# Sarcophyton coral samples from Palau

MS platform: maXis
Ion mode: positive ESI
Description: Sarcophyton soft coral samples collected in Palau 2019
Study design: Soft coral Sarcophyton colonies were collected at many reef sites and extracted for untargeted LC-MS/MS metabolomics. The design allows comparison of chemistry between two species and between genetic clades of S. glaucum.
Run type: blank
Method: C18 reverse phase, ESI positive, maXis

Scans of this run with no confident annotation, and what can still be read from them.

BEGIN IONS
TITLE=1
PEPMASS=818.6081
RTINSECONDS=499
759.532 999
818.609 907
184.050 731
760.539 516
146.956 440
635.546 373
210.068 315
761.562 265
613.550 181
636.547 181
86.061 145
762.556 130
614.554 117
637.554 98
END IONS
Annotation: Mass differences fit C3H9N to 759.532. Formula: undetermined. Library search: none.

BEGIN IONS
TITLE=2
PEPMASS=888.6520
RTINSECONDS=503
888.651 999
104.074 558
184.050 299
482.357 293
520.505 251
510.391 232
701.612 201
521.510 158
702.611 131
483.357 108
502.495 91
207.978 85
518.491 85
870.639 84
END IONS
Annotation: Mass differences fit H2O to 870.639. Formula: undetermined. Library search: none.

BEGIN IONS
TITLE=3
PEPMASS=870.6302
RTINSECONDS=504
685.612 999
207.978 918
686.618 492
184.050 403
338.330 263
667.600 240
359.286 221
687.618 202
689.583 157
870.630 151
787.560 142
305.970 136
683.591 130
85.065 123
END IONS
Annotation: By mass alone: 85.065 C5H9O+. Formula: undetermined. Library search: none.

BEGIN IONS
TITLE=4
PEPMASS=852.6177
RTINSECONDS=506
667.603 999 C45H79O3+
668.605 533
184.051 207 C12H8O2+•
669.615 130
428.310 80
85.066 64 C5H9O+
71.048 62
425.296 45
113.101 42
127.119 41
665.596 41
155.153 32
253.272 29
141.136 29
END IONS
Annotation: Best ion formula, uncertain: C48H87NO9P+.

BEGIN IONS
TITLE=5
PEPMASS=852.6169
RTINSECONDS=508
667.603 999 C45H79O3+
668.608 520 C41H83NO3P+
184.050 237
669.610 130
85.065 80 C5H9O+
428.310 67
665.584 56
127.120 54
141.136 51
113.102 50
253.273 45
425.298 45
309.306 34
169.171 31
END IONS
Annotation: Best ion formula, uncertain: C48H87NO9P+.

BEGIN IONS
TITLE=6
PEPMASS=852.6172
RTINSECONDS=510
667.603 999 C45H79O3+
668.607 555
184.051 219 C12H8O2+•
669.612 128
85.065 94 C5H9O+
428.307 57
127.118 50
99.084 49
665.582 48 C38H82O6P+
425.298 47
71.047 43
253.271 42
113.101 40
141.138 39
END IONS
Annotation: Best ion formula, uncertain: C48H87NO9P+.

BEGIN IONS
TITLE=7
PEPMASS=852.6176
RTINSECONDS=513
667.604 999 C45H79O3+
668.608 549 C45H80O3+•
184.051 196 C12H8O2+•
428.307 103
85.065 102 C5H9O+
669.611 93
127.118 57
113.102 46
99.083 41
309.306 38
665.586 35
425.297 33
429.314 29
197.210 28
END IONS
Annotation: Best ion formula, uncertain: C48H87NO9P+.

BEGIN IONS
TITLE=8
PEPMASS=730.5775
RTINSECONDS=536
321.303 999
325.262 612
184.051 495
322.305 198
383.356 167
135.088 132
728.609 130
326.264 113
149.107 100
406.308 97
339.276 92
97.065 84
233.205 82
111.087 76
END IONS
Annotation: By mass alone: 149.107 C9H13N2+, 97.065 C6H9O+. Formula: undetermined. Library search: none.
